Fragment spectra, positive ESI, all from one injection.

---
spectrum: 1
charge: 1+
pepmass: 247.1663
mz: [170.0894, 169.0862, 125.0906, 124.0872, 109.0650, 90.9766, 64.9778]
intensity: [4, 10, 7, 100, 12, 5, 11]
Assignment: Ion formula probably C12H19N6+. This scan alone may not settle the call. Elutes at 242 s.
Assigned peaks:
124.0872 C6H10N3+

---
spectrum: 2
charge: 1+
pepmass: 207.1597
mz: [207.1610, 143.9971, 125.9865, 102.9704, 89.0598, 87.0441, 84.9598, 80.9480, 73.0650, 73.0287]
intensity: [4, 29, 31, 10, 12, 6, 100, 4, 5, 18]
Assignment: Ion formula probably C10H23O4+. This spectrum alone may not be enough to confirm it. Much of the strong signal is not assigned to this ion. Elutes at 239 s.

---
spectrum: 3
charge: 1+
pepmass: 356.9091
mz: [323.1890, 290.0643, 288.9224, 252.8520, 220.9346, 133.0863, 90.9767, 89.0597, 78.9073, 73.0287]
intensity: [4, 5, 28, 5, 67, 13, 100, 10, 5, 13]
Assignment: Low-mass fragments fit 133.0863 C6H13O3+, 89.0597 C4H9O2+, 73.0287 C3H5O2+. No confident formula. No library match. Elutes at 241 s.

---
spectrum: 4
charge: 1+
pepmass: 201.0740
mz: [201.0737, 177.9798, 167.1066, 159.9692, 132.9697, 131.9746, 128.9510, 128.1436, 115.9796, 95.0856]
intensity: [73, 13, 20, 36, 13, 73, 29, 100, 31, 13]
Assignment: Low-mass fragments fit 95.0856 C7H11+. No confident formula. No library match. Elutes at 249 s.

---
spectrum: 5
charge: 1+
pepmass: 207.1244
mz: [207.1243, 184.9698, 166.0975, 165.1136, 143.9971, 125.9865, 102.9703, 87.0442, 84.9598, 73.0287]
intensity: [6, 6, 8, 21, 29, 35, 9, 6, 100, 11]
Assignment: Ion formula probably C10H15N4O+. This spectrum alone may not be enough to confirm it. Much of the strong signal is not assigned to this ion. Elutes at 246 s.

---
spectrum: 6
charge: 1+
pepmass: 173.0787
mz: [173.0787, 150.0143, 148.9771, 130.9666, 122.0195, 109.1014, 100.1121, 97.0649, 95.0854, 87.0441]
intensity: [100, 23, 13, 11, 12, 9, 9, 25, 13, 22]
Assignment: Possibly a dimer of the ion at 87.0441. No confident formula. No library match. Elutes at 188 s.

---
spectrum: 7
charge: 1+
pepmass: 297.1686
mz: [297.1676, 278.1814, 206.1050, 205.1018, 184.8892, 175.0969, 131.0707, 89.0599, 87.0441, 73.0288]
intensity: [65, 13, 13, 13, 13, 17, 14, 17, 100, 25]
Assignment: Precursor loses C3H9NO2 to 206.1050. Low-mass fragments fit 131.0707 C6H11O3+, 89.0599 C4H9O2+, 87.0441 C4H7O2+, 73.0288 C3H5O2+. Possible markers: 89.0599 (polyethylene glycol unit). Candidate ion formulas, none certain: C16H25O5+ 0.09. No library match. Elutes at 228 s.

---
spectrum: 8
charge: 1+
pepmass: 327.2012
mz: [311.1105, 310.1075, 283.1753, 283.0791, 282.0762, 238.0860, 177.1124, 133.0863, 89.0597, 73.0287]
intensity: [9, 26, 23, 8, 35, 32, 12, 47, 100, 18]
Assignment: C14H30O8, seen as [M+H]+; assigned to heptaethylene glycol, OCCOCCOCCOCCOCCOCCOCCO. This scan alone may not settle the call. Elutes at 196 s.
Candidates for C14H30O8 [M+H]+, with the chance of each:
heptaethylene glycol, OCCOCCOCCOCCOCCOCCOCCO 92%
something else 8%
Assigned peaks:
73.0287 C3H5O2+
89.0597 C4H9O2+
133.0863 C6H13O3+
177.1124 C8H17O4+
283.1753 C12H27O7+ (C2H4O lost)

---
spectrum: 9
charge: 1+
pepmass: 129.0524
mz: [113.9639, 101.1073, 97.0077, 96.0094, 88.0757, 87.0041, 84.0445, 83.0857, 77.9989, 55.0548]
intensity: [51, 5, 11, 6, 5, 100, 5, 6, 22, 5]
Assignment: Ion C4H10NaO3+, likely [M+Na]+ of C4H10O3; structure open. Elutes at 201 s.

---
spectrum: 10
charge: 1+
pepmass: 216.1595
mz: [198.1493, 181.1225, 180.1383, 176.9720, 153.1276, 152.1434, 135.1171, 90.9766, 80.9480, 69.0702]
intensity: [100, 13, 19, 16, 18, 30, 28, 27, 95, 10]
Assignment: Ion C11H22NO3+, likely [M+H]+ of C11H21NO3; structure open. Elutes at 250 s.
Candidates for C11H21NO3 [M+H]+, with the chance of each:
11-amino-11-oxoundecanoic acid, NC(=O)CCCCCCCCCC(=O)O (in silico) 17%
something else 83%
Assigned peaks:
69.0702 C5H9+
135.1171 C10H15+ (CH7NO3 lost)
152.1434 C10H18N+ (CH2O2 + H2O lost)
153.1276 C10H17O+ (CH5NO2 lost)
180.1383 C11H18NO+ (2 H2O lost)
181.1225 C11H17O2+ (H2O + NH3 lost)
198.1493 C11H20NO2+ (H2O lost)

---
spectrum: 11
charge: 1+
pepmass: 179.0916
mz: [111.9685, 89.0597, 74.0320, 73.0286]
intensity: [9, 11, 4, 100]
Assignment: Tentatively 2-[2-(2-hydroxyethoxy)ethoxy]ethyl formate, O=COCCOCCOCCO (C7H14O5, [M+H]+). Elutes at 191 s.
Candidates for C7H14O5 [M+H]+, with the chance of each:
2-[2-(2-hydroxyethoxy)ethoxy]ethyl formate, O=COCCOCCOCCO 51%
something else 49%
Assigned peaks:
73.0286 C3H5O2+
89.0597 C4H9O2+ (C3H6O3 lost)

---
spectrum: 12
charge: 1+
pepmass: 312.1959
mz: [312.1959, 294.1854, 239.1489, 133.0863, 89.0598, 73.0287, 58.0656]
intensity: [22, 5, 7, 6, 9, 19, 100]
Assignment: Ion C20H26NO2+, likely [M+H]+ of C20H25NO2; structure open. Elutes at 238 s.
Assigned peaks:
58.0656 C3H8N+
73.0287 C3H5O2+
294.1854 C20H24NO+ (H2O lost)
312.1959 precursor

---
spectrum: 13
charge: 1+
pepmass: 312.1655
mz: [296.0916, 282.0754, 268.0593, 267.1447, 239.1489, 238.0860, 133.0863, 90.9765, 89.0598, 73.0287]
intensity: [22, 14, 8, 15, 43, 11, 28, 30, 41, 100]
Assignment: Ion C12H26NO8+, likely [M+NH4]+ of C12H22O8; structure open. Likely class: Carboxylic acids and derivatives. Elutes at 184 s.
Candidates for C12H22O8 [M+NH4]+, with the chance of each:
O=COCCOCCOCCOCCOCCOC=O (in silico) 18%
something else 82%
Assigned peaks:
73.0287 C3H5O2+
89.0598 C4H9O2+
133.0863 C6H13O3+
239.1489 C10H23O6+ (C2H3NO2 lost)
267.1447 C11H23O7+ (CH3NO lost)

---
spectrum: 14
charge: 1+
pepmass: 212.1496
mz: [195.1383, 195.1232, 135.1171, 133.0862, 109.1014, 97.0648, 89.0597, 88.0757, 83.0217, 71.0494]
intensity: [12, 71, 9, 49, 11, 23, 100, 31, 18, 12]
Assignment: Ion formula probably C8H22NO5+. Elutes at 245 s.
Assigned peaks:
71.0494 C4H7O+
88.0757 C4H10NO+
89.0597 C4H9O2+
97.0648 C6H9O+
133.0862 C6H13O3+ (C2H9NO2 lost)
195.1232 C8H19O5+ (NH3 lost)

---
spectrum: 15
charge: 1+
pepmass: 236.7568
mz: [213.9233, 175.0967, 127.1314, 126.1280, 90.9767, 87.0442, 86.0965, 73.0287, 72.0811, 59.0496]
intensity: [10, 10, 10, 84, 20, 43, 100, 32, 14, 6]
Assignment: No confident formula. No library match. Elutes at 205 s.

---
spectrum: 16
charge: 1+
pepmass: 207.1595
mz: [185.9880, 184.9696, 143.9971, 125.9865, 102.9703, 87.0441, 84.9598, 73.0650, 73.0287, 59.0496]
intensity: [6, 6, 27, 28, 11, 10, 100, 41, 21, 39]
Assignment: Ion C10H23O4+, likely [M+H]+ of C10H22O4; structure open. Much of the strong signal is not assigned to this ion. Elutes at 219 s.

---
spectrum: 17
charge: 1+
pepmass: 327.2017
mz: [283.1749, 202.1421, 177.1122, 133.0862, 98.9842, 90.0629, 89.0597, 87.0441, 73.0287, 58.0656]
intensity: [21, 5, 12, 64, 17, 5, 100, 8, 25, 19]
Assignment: Likely heptaethylene glycol, OCCOCCOCCOCCOCCOCCOCCO (C14H30O8, [M+H]+). Elutes at 226 s.
Candidates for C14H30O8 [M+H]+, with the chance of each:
heptaethylene glycol, OCCOCCOCCOCCOCCOCCOCCO 83%
something else 17%
Assigned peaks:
73.0287 C3H5O2+
87.0441 C4H7O2+
89.0597 C4H9O2+
133.0862 C6H13O3+
177.1122 C8H17O4+
283.1749 C12H27O7+ (C2H4O lost)

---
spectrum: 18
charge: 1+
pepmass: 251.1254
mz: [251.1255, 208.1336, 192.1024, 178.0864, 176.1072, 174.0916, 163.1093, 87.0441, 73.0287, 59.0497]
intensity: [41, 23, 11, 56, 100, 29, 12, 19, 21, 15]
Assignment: Low-mass fragments fit 87.0441 C4H7O2+, 73.0287 C3H5O2+, 59.0497 C3H7O+. No confident formula. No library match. Elutes at 239 s.

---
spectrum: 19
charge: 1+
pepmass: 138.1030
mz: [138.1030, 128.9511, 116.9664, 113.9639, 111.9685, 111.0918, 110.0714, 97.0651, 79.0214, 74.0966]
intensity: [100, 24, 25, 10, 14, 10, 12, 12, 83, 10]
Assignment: Ion formula probably C7H12N3+. This spectrum alone may not be enough to confirm it. Elutes at 174 s.

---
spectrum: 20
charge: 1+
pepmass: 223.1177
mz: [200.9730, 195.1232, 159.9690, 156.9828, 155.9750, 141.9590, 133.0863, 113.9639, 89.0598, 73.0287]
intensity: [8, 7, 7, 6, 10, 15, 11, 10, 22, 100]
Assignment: [M+H]+ of C9H18O6; a weak lead is 2-[2-[2-(2-hydroxyethoxy)ethoxy]ethoxy]ethyl formate, O=COCCOCCOCCOCCO or something close to it. Likely class: Carboxylic acids and derivatives. Elutes at 200 s.
Candidates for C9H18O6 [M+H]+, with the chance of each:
2-[2-[2-(2-hydroxyethoxy)ethoxy]ethoxy]ethyl formate, O=COCCOCCOCCOCCO 32%
something else 68%
Assigned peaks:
73.0287 C3H5O2+
89.0598 C4H9O2+
133.0863 C6H13O3+ (C3H6O3 lost)
195.1232 C8H19O5+ (CO lost)

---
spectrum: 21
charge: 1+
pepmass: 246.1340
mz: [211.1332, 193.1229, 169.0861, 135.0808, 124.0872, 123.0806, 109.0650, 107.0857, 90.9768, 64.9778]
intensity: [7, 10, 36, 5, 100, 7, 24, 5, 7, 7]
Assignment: Ion C11H20NO5+, likely [M+NH4]+ of C11H16O5; structure open. Elutes at 239 s.

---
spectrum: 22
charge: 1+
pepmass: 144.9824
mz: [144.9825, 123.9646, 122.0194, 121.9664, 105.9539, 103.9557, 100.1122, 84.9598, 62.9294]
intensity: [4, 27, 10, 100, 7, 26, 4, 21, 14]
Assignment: Reads as inorganic or metal-containing ion. Elutes at 199 s.

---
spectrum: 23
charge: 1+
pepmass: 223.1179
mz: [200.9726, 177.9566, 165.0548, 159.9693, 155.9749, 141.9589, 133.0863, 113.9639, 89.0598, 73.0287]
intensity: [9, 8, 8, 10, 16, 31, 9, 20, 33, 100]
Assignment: Likely 2-[2-[2-(2-hydroxyethoxy)ethoxy]ethoxy]ethyl formate, O=COCCOCCOCCOCCO (C9H18O6, [M+H]+). Likely class: Carboxylic acids and derivatives. Elutes at 240 s.
Candidates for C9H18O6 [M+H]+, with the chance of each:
2-[2-[2-(2-hydroxyethoxy)ethoxy]ethoxy]ethyl formate, O=COCCOCCOCCOCCO 76%
something else 24%
Assigned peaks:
73.0287 C3H5O2+
89.0598 C4H9O2+
133.0863 C6H13O3+ (C3H6O3 lost)

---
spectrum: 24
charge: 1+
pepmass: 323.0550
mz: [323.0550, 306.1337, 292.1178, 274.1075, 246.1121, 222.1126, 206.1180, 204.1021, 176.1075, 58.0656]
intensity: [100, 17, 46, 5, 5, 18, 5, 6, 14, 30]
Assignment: Low-mass fragments fit 58.0656 C3H8N+. No confident formula. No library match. Elutes at 212 s.

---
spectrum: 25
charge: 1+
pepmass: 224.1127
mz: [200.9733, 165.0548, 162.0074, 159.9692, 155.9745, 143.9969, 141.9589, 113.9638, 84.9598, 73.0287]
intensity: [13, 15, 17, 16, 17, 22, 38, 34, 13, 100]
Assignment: Ion C8H18NO6+, likely [M+NH4]+ of C8H14O6; structure open. Much of the strong signal is not assigned to this ion. Elutes at 251 s.

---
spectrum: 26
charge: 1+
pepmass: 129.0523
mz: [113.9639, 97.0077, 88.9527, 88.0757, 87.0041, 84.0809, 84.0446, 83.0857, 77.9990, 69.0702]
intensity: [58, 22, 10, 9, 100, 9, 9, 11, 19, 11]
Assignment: Ion C4H10NaO3+, likely [M+Na]+ of C4H10O3; structure open. Much of the strong signal is not assigned to this ion. Elutes at 230 s.

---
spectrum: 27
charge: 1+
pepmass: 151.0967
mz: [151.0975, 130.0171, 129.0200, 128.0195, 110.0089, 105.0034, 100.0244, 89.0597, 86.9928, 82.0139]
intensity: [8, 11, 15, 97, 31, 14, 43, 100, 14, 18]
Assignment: [M+H]+ of C6H14O4; a weak lead is Triethylene glycol, OCCOCCOCCO or something close to it. Much of the strong signal is not assigned to this ion. Elutes at 186 s.

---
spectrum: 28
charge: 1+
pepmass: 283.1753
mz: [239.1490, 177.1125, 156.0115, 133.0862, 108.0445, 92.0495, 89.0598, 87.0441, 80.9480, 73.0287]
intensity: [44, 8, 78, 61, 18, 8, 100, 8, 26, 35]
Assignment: [M+H]+ of C12H26O7; probably Hexaethylene glycol, OCCOCCOCCOCCOCCOCCO or a near isomer. Likely class: Organooxygen compounds. Elutes at 240 s.
Candidates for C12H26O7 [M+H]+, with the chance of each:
Hexaethylene glycol, OCCOCCOCCOCCOCCOCCO 43%
something else 57%
Assigned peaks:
73.0287 C3H5O2+
87.0441 C4H7O2+
89.0598 C4H9O2+
133.0862 C6H13O3+
177.1125 C8H17O4+
239.1490 C10H23O6+ (C2H4O lost)

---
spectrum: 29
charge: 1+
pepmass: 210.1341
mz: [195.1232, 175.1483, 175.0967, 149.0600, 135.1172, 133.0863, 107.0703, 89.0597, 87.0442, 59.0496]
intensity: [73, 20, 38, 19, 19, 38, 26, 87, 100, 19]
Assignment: Ion C8H20NO5+, likely [M+NH4]+ of C8H16O5; structure open. Elutes at 204 s.
Assigned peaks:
59.0496 C3H7O+
87.0442 C4H7O2+
89.0597 C4H9O2+
107.0703 C4H11O3+
133.0863 C6H13O3+ (C2H7NO2 lost)
175.0967 C8H15O4+ (H2O + NH3 lost)

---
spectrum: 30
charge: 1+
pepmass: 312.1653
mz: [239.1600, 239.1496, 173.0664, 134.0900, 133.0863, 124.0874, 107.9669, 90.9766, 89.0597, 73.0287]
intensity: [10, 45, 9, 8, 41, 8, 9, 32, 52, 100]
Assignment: Candidate ion formulas, none certain: C12H26NO8+ 0.73. Top candidate: [M+NH4]+ of C12H22O8. If C12H26NO8+: assigned ions: 239.1496 C10H23O6+, 133.0863 C6H13O3+, 89.0597 C4H9O2+, 73.0287 C3H5O2+. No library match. Elutes at 252 s.

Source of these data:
Mass spectrometer: Q Exactive
Study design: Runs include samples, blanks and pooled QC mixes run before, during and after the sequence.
Run type: pooled QC
Method: start of sequence
Data set: Laboratory UC Berkeley Metabolomics
